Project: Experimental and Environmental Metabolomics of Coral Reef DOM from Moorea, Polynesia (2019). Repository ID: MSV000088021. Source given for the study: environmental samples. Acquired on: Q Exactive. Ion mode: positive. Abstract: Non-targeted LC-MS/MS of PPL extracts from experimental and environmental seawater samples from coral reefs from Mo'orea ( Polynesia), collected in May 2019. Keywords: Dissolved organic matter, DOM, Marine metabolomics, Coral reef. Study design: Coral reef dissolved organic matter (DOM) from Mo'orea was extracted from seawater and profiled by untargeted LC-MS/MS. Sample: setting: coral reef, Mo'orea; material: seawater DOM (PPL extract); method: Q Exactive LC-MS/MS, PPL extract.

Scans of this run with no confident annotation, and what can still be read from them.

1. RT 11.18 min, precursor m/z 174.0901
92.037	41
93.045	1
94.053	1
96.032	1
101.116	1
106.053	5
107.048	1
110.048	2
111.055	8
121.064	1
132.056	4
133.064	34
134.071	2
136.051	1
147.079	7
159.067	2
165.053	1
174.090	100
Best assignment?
Mass differences fit HCN to 147.079. Low-mass fragments fit 134.071 C7H8N3+, 132.056 C7H6N3+.

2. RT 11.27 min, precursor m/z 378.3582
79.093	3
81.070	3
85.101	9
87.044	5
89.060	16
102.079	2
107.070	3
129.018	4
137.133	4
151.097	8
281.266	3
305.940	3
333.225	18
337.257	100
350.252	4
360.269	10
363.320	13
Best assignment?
Best ion formula, uncertain: C21H48NO4+. Much of the strong signal is not assigned to this ion.

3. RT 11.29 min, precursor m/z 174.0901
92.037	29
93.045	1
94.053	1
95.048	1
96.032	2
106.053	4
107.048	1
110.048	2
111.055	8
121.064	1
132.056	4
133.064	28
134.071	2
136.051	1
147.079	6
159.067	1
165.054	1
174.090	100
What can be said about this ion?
Mass differences fit HCN to 147.079. Low-mass fragments fit 134.071 C7H8N3+, 132.056 C7H6N3+.
